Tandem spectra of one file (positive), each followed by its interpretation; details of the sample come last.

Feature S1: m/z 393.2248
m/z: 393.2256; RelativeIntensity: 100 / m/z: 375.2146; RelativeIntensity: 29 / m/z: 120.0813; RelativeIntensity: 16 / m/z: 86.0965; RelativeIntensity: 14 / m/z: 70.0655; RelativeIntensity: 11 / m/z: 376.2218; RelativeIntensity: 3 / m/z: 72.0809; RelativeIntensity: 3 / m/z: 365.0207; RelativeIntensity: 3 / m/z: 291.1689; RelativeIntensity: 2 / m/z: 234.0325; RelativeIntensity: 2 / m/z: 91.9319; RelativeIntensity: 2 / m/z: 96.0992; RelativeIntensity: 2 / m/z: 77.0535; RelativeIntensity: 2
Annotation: Neutral losses: H2O to 375.2146. Fragments with one fitting formula: 120.0813 C8H10N+, 86.0965 C5H12N+, 72.0809 C4H10N+, 70.0655 C4H8N+. Tentative formulas, best first: C17H33N2O8+ (score 0.18, explains 75%). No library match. Elutes at 233 s.

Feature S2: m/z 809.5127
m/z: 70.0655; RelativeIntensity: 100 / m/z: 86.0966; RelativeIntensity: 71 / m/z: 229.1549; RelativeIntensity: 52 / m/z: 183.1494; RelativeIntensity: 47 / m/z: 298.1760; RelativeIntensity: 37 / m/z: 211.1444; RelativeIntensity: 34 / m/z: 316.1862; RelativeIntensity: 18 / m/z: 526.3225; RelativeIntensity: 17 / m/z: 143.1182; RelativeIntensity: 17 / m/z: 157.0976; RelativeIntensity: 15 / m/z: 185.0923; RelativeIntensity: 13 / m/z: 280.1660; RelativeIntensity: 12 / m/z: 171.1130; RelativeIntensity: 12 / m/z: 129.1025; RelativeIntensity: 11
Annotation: [M+H]+ of C39H68N8O10; a weak lead is CCC(C)C(NC(=O)C(N)CO)C(=O)NC(C(=O)N1CCCC1C(=O)NCC(=O)NC(CC(C)C)C(=O)N1CCCC1C(=O)NC(CC(C)C)C(=O)O)C(C)CC or something close to it. (p = 0.51). Elutes at 235 s.
Peak formulas, by exact mass: 316.1862 = C14H26N3O5+; 298.1760 = C14H24N3O4+; 280.1660 = C14H22N3O3+; 229.1549 = C11H21N2O3+; 211.1444 = C11H19N2O2+; 185.0923 = C8H13N2O3+; 183.1494 = C10H19N2O+; 171.1130 = C8H15N2O2+; 157.0976 = C7H13N2O2+; 143.1182 = C7H15N2O+; 129.1025 = C6H13N2O+; 86.0966 = C5H12N+; 70.0655 = C4H8N+

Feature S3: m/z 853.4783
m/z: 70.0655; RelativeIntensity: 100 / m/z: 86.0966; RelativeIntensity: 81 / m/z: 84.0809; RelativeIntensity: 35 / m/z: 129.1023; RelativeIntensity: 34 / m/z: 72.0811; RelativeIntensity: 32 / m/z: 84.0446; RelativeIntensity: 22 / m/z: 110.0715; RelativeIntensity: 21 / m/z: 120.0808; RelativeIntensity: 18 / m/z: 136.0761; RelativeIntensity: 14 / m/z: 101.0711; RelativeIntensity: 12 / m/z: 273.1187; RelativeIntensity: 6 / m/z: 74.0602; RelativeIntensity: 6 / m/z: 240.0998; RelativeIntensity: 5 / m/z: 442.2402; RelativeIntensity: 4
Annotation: Fragments with one fitting formula: 136.0761 C8H10NO+, 129.1023 C6H13N2O+, 120.0808 C8H10N+, 110.0715 C5H8N3+, 101.0711 C4H9N2O+, 86.0966 C5H12N+, 84.0809 C5H10N+, 84.0446 C4H6NO+, 74.0602 C3H8NO+, 72.0811 C4H10N+, 70.0655 C4H8N+. No confident formula. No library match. Elutes at 235 s.

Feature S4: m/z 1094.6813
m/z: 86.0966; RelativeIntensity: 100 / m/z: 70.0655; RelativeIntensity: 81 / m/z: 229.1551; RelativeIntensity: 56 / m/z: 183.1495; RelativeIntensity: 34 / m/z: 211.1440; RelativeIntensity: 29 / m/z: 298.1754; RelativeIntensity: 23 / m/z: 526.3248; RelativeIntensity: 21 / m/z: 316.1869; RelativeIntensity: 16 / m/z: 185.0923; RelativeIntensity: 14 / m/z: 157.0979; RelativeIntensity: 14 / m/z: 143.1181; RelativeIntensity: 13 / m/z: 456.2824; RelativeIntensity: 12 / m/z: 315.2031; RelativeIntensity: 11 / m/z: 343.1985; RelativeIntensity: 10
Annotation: Fragments with one fitting formula: 157.0979 C7H13N2O2+, 143.1181 C7H15N2O+, 86.0966 C5H12N+, 70.0655 C4H8N+. No confident formula. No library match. Elutes at 240 s.

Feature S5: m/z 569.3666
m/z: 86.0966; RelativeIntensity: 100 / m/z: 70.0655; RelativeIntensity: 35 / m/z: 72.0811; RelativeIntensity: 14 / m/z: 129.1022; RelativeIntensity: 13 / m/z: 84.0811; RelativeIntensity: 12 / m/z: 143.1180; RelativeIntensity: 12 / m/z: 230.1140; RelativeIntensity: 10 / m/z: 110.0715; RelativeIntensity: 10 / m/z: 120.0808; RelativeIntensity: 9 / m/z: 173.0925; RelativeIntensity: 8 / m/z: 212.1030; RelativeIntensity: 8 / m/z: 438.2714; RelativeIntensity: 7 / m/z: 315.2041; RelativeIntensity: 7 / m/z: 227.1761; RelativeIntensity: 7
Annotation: Likely formula C27H48N6O7 ([M+H]+, ion C27H49N6O7+). (p = 0.87). Elutes at 241 s.
Peak formulas, by exact mass: 438.2714 = C21H36N5O5+ loss of C6H13NO2; 230.1140 = C9H16N3O4+; 227.1761 = C12H23N2O2+; 212.1030 = C9H14N3O3+; 173.0925 = C7H13N2O3+; 143.1180 = C7H15N2O+; 129.1022 = C6H13N2O+; 120.0808 = C8H10N+; 110.0715 = C5H8N3+; 86.0966 = C5H12N+; 84.0811 = C5H10N+; 72.0811 = C4H10N+; 70.0655 = C4H8N+

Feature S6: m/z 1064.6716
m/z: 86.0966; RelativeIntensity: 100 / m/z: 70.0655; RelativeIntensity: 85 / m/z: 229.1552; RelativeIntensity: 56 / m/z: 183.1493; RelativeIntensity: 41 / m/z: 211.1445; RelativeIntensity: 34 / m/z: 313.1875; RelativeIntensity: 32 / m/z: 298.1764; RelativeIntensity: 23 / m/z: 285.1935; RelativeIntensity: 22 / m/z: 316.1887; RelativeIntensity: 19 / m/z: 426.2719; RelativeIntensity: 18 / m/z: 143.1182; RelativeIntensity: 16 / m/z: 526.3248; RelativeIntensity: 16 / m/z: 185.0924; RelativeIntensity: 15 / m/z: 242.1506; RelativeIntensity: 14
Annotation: Fragments with one fitting formula: 143.1182 C7H15N2O+, 86.0966 C5H12N+, 70.0655 C4H8N+. No confident formula. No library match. Elutes at 242 s.

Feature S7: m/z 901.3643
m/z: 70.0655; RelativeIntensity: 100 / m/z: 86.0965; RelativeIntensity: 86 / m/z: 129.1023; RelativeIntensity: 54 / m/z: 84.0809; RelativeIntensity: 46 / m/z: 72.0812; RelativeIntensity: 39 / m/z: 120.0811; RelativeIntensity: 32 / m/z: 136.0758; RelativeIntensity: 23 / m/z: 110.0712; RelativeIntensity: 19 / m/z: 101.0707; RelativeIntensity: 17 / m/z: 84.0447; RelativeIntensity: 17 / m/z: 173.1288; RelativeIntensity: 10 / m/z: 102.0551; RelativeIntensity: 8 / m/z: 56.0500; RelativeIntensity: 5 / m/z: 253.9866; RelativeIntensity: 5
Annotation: Fragments with one fitting formula: 173.1288 C8H17N2O2+, 136.0758 C8H10NO+, 129.1023 C6H13N2O+, 120.0811 C8H10N+, 110.0712 C5H8N3+, 102.0551 C4H8NO2+, 101.0707 C4H9N2O+, 86.0965 C5H12N+, 84.0809 C5H10N+, 84.0447 C4H6NO+, 72.0812 C4H10N+, 70.0655 C4H8N+, 56.0500 C3H6N+. No confident formula. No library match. Elutes at 245 s.

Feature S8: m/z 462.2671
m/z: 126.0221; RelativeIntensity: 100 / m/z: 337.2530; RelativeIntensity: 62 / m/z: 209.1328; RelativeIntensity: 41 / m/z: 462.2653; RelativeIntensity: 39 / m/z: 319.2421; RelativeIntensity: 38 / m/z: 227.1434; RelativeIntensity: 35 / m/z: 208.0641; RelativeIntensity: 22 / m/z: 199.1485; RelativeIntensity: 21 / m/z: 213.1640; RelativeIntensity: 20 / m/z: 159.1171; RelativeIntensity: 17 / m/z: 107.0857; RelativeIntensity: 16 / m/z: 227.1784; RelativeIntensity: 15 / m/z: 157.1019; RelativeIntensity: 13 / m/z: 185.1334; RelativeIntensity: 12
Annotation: Best ion formula, uncertain: C26H40NO4S+. (p = 0.64). Elutes at 249 s.
Peak formulas, by exact mass: 462.2653 = C26H40NO4S+ precursor; 337.2530 = C24H33O+ loss of C2H7NO3S; 319.2421 = C24H31+ loss of C2H9NO4S; 227.1434 = C16H19O+; 213.1640 = C16H21+; 209.1328 = C16H17+; 208.0641 = C7H14NO4S+; 199.1485 = C15H19+; 185.1334 = C14H17+; 159.1171 = C12H15+; 157.1019 = C12H13+; 126.0221 = C2H8NO3S+; 107.0857 = C8H11+

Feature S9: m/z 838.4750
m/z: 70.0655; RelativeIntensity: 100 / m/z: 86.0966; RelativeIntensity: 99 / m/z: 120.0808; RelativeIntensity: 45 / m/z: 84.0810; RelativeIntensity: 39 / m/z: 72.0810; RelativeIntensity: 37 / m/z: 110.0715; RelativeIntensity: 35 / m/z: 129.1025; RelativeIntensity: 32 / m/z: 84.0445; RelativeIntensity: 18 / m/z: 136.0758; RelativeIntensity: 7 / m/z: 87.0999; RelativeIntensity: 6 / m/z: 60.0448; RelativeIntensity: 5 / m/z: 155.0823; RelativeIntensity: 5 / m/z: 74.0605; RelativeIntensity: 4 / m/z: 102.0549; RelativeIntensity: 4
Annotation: Fragments with one fitting formula: 136.0758 C8H10NO+, 129.1025 C6H13N2O+, 120.0808 C8H10N+, 110.0715 C5H8N3+, 86.0966 C5H12N+, 84.0810 C5H10N+, 84.0445 C4H6NO+, 72.0810 C4H10N+, 70.0655 C4H8N+, 60.0448 C2H6NO+. No confident formula. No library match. Elutes at 249 s.

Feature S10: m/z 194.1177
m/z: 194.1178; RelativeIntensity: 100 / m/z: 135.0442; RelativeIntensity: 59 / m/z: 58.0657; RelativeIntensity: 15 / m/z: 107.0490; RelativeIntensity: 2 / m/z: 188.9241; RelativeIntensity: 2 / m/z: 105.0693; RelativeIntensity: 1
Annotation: [M]+ of C11H16NO2; best candidate, uncertain: (4-carboxyphenyl)methyl-trimethylazanium, C[N+](C)(C)Cc1ccc(C(=O)O)cc1. (p = 0.58). Elutes at 250 s.
Peak formulas, by exact mass: 194.1178 = C11H16NO2+ precursor; 135.0442 = C8H7O2+ loss of C3H9N; 58.0657 = C3H8N+ loss of C8H8O2
Possible structures for C11H16NO2 [M]+ (probability): (4-carboxyphenyl)methyl-trimethylazanium, C[N+](C)(C)Cc1ccc(C(=O)O)cc1 58%; (3-carboxyphenyl)methyl-trimethylazanium, C[N+](C)(C)Cc1cccc(C(=O)O)c1 6%; not listed 36%

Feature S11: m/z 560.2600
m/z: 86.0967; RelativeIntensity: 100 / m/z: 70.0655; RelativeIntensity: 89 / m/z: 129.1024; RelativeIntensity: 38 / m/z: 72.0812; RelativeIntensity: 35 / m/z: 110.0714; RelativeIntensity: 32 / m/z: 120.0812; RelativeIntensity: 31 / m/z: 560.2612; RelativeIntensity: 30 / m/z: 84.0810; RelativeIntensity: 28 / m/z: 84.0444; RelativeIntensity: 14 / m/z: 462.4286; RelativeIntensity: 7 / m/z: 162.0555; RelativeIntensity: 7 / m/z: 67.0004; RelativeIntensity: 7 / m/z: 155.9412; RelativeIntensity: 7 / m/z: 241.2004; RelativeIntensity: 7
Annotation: Fragments with one fitting formula: 129.1024 C6H13N2O+, 120.0812 C8H10N+, 110.0714 C5H8N3+, 86.0967 C5H12N+, 84.0810 C5H10N+, 84.0444 C4H6NO+, 72.0812 C4H10N+, 70.0655 C4H8N+. Tentative formulas, best first: C28H38N3O9+ (score 0.23, explains 76%). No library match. Elutes at 252 s.

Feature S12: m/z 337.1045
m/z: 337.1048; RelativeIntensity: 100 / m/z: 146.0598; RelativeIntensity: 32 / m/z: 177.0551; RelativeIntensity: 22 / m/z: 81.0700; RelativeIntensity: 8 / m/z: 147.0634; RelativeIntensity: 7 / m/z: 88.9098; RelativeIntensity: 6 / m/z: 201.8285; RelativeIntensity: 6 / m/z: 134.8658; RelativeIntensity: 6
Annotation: Best ion formula, uncertain: C18H18NaO5+. A better scan would help confirm this. Elutes at 255 s.

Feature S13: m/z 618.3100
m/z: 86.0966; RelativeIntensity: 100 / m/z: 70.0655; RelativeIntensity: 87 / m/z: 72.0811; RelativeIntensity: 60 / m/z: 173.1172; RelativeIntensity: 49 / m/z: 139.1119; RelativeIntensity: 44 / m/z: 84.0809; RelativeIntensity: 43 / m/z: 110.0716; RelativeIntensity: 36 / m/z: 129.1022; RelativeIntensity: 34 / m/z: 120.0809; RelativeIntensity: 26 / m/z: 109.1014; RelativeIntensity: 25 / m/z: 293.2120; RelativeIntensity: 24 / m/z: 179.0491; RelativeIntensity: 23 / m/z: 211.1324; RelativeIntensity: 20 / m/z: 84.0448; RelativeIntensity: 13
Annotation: Fragments with one fitting formula: 173.1172 C9H17O3+, 139.1119 C9H15O+, 129.1022 C6H13N2O+, 120.0809 C8H10N+, 110.0716 C5H8N3+, 109.1014 C8H13+, 86.0966 C5H12N+, 84.0809 C5H10N+, 84.0448 C4H6NO+, 72.0811 C4H10N+, 70.0655 C4H8N+. No confident formula. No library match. Elutes at 255 s.

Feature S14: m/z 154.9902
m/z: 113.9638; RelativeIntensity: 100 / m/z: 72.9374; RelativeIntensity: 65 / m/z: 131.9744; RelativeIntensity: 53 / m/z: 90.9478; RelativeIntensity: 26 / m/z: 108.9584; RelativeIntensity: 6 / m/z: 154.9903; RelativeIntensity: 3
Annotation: Likely inorganic or metal-containing ion. (p = 0.80). Elutes at 257 s.

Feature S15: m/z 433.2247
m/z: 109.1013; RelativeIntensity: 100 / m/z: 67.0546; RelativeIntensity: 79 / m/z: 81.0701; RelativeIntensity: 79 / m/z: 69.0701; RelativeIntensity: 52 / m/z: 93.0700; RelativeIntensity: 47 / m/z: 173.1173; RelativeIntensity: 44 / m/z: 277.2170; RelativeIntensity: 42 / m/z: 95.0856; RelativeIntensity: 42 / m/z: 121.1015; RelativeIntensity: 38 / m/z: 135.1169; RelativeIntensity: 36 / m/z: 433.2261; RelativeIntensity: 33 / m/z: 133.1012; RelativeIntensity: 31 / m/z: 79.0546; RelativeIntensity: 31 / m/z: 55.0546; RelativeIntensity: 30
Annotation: Fragments with one fitting formula: 173.1173 C9H17O3+, 135.1169 C10H15+, 133.1012 C10H13+, 121.1015 C9H13+, 109.1013 C8H13+, 95.0856 C7H11+, 93.0700 C7H9+, 81.0701 C6H9+, 79.0546 C6H7+, 69.0701 C5H9+, 67.0546 C5H7+, 55.0546 C4H7+. No confident formula. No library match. Elutes at 258 s.

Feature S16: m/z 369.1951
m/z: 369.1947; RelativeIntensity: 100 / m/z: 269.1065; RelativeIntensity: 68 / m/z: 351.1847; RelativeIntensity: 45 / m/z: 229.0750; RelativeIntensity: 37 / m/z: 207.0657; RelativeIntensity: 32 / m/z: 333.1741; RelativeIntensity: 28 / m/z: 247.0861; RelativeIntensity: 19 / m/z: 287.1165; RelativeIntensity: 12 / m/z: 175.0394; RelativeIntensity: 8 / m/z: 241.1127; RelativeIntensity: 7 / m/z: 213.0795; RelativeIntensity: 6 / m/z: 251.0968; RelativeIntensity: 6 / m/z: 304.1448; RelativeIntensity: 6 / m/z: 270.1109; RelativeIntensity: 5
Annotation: Best ion formula, uncertain: C17H29N4O3S+. A better scan would help confirm this. (p = 0.70). Elutes at 262 s.
Peak formulas, by exact mass: 369.1947 = C17H29N4O3S+ precursor; 351.1847 = C17H27N4O2S+ loss of H2O; 333.1741 = C17H25N4OS+ loss of 2 H2O; 287.1165 = C11H19N4O3S+ loss of C6H10; 269.1065 = C11H17N4O2S+ loss of C6H12O; 251.0968 = C11H15N4OS+ loss of C6H14O2; 247.0861 = C8H15N4O3S+ loss of C9H14; 241.1127 = C10H17N4OS+ loss of C7H12O2; 229.0750 = C8H13N4O2S+ loss of C9H16O; 175.0394 = C10H7O3+ loss of C7H22N4S

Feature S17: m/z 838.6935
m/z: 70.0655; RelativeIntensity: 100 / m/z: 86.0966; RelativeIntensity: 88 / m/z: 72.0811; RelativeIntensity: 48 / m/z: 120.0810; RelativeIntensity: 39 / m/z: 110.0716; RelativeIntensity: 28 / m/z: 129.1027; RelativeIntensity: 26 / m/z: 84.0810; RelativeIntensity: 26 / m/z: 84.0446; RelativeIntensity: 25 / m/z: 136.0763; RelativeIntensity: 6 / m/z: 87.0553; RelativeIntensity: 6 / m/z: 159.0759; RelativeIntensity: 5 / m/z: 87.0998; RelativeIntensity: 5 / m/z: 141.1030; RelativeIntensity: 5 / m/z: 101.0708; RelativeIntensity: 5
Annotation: Fragments with one fitting formula: 136.0763 C8H10NO+, 129.1027 C6H13N2O+, 120.0810 C8H10N+, 110.0716 C5H8N3+, 87.0553 C3H7N2O+, 86.0966 C5H12N+, 84.0810 C5H10N+, 84.0446 C4H6NO+, 72.0811 C4H10N+, 70.0655 C4H8N+. No confident formula. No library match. Elutes at 265 s.

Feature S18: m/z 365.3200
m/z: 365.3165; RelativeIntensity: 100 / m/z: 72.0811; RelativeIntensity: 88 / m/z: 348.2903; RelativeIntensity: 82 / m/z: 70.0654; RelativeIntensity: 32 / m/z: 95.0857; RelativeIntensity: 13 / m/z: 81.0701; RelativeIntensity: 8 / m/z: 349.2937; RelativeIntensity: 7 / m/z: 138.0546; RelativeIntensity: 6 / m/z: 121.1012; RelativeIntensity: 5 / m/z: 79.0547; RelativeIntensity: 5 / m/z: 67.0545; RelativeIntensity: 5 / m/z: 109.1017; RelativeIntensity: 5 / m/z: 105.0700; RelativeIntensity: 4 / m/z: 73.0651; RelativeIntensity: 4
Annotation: Fragments with one fitting formula: 121.1012 C9H13+, 109.1017 C8H13+, 95.0857 C7H11+, 81.0701 C6H9+, 79.0547 C6H7+, 72.0811 C4H10N+, 70.0654 C4H8N+, 67.0545 C5H7+. No confident formula. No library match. Elutes at 272 s.

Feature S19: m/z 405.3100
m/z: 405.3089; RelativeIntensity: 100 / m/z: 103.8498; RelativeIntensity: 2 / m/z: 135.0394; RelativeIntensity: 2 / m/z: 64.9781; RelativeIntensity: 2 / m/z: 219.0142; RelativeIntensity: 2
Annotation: Composition C22H42N2NaO3+; not identified further. This ion alone may not settle the call. Elutes at 272 s.

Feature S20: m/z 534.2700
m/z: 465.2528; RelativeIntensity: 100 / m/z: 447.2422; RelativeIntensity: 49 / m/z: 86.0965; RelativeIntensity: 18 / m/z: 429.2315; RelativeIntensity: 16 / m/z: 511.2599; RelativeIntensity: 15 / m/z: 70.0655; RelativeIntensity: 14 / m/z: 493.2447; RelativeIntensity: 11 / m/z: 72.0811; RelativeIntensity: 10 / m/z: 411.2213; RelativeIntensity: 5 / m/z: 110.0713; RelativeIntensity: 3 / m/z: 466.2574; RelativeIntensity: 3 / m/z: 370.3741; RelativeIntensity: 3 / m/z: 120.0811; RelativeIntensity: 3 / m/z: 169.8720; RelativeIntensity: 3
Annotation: Fragments with one fitting formula: 86.0965 C5H12N+, 72.0811 C4H10N+, 70.0655 C4H8N+. No confident formula. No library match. Elutes at 278 s.

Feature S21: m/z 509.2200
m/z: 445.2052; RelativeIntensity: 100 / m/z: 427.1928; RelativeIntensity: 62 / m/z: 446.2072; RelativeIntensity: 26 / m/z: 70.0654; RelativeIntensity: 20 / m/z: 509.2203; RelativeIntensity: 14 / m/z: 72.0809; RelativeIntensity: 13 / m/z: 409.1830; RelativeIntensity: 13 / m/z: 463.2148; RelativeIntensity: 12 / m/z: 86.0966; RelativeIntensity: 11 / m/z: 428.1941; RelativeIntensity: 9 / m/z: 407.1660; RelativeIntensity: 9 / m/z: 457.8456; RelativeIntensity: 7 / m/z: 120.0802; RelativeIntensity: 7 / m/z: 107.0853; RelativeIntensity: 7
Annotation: Neutral losses: CH2O2 to 463.2148, CH2O2 + H2O to 445.2052. Fragments with one fitting formula: 120.0802 C8H10N+, 107.0853 C8H11+, 86.0966 C5H12N+, 72.0809 C4H10N+, 70.0654 C4H8N+. No confident formula. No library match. Elutes at 278 s.

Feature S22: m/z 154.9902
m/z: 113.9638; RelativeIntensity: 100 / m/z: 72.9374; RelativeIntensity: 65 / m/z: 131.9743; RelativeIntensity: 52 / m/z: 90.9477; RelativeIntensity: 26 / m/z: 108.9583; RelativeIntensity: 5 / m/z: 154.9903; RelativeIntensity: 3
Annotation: Likely inorganic or metal-containing ion. (p = 0.80). Elutes at 288 s.

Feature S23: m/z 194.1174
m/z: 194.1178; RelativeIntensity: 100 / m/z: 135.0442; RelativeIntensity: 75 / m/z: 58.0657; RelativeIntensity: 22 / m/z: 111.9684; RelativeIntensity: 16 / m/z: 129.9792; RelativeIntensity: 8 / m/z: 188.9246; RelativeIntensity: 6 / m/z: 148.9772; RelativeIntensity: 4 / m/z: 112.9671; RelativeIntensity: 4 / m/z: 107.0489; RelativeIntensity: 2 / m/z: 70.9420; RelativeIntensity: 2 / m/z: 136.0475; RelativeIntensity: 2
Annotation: Composition C11H16NO2+; not identified further. A better scan would help confirm this. (p = 0.97). Elutes at 288 s.
Peak formulas, by exact mass: 194.1178 = C11H16NO2+ precursor; 135.0442 = C8H7O2+ loss of C3H9N; 58.0657 = C3H8N+ loss of C8H8O2
Possible structures for C11H16NO2 [M]+ (probability): (4-carboxyphenyl)methyl-trimethylazanium, C[N+](C)(C)Cc1ccc(C(=O)O)cc1 47%; not listed 53%

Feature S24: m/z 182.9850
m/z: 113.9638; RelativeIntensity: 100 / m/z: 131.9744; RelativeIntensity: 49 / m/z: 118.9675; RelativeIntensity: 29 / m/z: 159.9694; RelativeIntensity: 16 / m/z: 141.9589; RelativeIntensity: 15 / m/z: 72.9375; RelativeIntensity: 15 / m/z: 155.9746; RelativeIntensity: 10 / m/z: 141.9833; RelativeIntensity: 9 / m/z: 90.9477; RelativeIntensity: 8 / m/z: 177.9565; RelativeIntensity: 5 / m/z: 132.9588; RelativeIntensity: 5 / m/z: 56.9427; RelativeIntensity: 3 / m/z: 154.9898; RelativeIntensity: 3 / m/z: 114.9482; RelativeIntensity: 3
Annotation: Likely inorganic or metal-containing ion. (p = 0.80). Elutes at 290 s.

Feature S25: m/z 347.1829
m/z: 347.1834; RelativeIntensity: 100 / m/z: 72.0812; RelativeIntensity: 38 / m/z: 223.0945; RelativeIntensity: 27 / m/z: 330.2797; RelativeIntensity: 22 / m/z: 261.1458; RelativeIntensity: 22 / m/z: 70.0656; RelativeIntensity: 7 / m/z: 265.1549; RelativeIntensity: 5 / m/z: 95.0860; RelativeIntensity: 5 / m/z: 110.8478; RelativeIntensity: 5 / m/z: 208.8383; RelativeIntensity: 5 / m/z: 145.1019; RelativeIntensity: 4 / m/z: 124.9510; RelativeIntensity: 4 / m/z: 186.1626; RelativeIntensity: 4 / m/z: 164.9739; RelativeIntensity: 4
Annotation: Fragments with one fitting formula: 145.1019 C11H13+, 95.0860 C7H11+, 72.0812 C4H10N+, 70.0656 C4H8N+. No confident formula. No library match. Elutes at 293 s.

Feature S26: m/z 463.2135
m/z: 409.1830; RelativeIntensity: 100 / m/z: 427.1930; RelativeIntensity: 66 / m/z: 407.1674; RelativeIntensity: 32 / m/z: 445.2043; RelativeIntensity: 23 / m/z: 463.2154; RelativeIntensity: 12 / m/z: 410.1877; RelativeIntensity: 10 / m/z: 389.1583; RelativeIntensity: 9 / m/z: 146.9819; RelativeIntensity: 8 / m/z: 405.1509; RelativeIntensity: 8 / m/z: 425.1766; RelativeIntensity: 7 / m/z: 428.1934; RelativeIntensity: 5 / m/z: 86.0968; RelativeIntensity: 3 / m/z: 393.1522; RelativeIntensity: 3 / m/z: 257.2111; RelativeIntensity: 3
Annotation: Neutral losses: H2O to 445.2043, 2 H2O to 427.1930, 3 H2O to 409.1830. No confident formula. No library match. Elutes at 294 s.

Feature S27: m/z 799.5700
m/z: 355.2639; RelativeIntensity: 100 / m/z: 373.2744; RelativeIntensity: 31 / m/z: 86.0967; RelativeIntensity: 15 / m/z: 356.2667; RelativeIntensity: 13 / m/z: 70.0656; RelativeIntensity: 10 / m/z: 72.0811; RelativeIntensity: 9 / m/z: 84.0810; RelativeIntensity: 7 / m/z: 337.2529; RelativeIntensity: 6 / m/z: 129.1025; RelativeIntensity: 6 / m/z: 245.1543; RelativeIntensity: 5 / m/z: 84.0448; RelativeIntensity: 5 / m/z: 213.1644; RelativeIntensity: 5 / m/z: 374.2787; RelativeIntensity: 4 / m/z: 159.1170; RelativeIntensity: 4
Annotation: Fragments with one fitting formula: 129.1025 C6H13N2O+, 86.0967 C5H12N+, 84.0810 C5H10N+, 84.0448 C4H6NO+, 72.0811 C4H10N+, 70.0656 C4H8N+. No confident formula. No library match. Elutes at 294 s.

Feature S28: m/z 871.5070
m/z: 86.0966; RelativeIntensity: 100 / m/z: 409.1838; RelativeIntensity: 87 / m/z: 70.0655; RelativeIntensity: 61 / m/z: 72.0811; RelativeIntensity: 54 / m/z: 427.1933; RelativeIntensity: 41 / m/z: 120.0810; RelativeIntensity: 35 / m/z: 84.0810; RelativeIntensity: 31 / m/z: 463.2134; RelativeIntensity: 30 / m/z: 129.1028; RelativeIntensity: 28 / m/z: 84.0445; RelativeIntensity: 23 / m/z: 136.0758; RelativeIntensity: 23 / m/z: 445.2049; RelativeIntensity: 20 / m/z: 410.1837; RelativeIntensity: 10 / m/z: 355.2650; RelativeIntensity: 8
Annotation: Fragments with one fitting formula: 136.0758 C8H10NO+, 129.1028 C6H13N2O+, 120.0810 C8H10N+, 86.0966 C5H12N+, 84.0810 C5H10N+, 84.0445 C4H6NO+, 72.0811 C4H10N+, 70.0655 C4H8N+. No confident formula. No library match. Elutes at 295 s.

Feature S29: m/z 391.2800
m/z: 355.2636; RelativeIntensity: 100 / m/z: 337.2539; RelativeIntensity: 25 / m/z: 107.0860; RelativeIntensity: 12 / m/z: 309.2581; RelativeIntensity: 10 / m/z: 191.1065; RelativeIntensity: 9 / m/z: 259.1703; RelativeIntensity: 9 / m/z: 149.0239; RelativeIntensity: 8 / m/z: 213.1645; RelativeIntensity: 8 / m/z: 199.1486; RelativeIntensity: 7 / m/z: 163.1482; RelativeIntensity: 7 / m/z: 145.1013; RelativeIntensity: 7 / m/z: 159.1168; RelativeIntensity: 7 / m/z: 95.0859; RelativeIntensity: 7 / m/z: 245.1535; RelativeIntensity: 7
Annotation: Fragments with one fitting formula: 163.1482 C12H19+, 159.1168 C12H15+, 145.1013 C11H13+, 107.0860 C8H11+, 95.0859 C7H11+. No confident formula. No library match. Elutes at 297 s.

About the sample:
Sample origin: Mus musculus
MS platform: Q Exactive
Material: stomach
Extract: methanol-water (1:1)
Method: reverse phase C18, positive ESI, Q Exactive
Study: ABX 3D Mouse Plates 1-16
Tags: 3DMouse
